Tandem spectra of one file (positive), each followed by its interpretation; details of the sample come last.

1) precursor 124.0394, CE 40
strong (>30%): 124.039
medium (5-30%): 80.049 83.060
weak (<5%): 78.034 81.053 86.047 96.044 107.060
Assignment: The ion is C6H6NO2+. The spectrum may be mixed. RT 3.5 min.

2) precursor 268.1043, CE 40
strong (>30%): 136.062 [C5H6N5+ (C5H8O4 lost)]
medium (5-30%): 209.129
weak (<5%): 59.049 225.258 226.154 231.994 258.819
Assignment: The ion is C10H14N5O4+. A better scan would help confirm this. RT 3.7 min.
Structure candidates for C10H13N5O4 [M+H]+, most likely first: 2-(hydroxymethyl)-5-(2-imino-1H-purin-9-yl)oxolane-3,4-diol, N=c1nc2c(c[nH]1)ncn2C1OC(CO)C(O)C1O 0.13; 2-(6-aminopurin-9-yl)oxane-3,4,5-triol, Nc1ncnc2c1ncn2C1OCC(O)C(O)C1O 0.05; Adenosine, Nc1ncnc2c1ncn2C1OC(CO)C(O)C1O 0.04; not listed 0.78

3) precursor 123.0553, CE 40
strong (>30%): 123.055 [C6H7N2O+ precursor]
medium (5-30%): 80.050 [C5H6N+ (HNCO lost)]
weak (<5%): 56.050 [C3H6N+ (C3HNO lost)] 57.985 78.034 [C5H4N+ (CH3NO lost)] 79.055 96.044 [C5H6NO+ (HCN lost)] 97.073 104.071 106.073
Assignment: Tentatively Nicotinamide, NC(=O)c1cccnc1 (C6H6N2O, [M+H]+). Class: Pyridines and derivatives. RT 3.6 min.
Structure candidates for C6H6N2O [M+H]+, most likely first: Nicotinamide, NC(=O)c1cccnc1 0.53; not listed 0.47

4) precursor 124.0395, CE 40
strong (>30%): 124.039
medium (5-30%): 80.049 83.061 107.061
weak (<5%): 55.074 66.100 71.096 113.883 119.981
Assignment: The ion is C6H6NO2+. A better scan would help confirm this. The spectrum may be mixed. RT 3.8 min.

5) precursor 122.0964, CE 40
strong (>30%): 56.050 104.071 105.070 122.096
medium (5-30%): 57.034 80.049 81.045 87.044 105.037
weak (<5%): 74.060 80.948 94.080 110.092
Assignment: The ion is C8H12N+. The spectrum may be mixed. RT 3.6 min.

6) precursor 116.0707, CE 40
strong (>30%): 70.065 [C4H8N+ (CH2O2 lost)]
medium (5-30%): 116.071 [C5H10NO2+ precursor]
Assignment: [M+H]+ of C5H9NO2; probably Proline, O=C(O)C1CCCN1 or a near isomer. Class: Carboxylic acids and derivatives. RT 3.6 min.
Structure candidates for C5H9NO2 [M+H]+, most likely first: Proline, O=C(O)C1CCCN1 0.49; not listed 0.51

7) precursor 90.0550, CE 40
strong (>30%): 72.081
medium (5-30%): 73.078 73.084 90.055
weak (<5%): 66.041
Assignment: Ion formula probably C3H8NO2+. A better scan would help confirm this. Some main peaks are unassigned, so the spectrum may be mixed. RT 3.8 min.

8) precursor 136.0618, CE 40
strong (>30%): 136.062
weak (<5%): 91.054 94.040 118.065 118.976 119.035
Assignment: The ion is C5H6N5+. RT 3.6 min.

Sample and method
Sample origin: Mus musculus
Instrument: Thermo Q Exactive Orbitrap
Study design: Untargeted metabolomics of mouse tumor antigen-specific OT-1 T cells with chronic ATF4 expression, comparing two genotypes with four biological replicates each. The study examines how sustained ATF4 activity alters T cell mitochondrial and TCA cycle metabolism.
Sample metadata: material: T cells; extract: 80% methanol; chromatography: HILIC; XBridge Amide (100 x 4.6mm,3.5um)
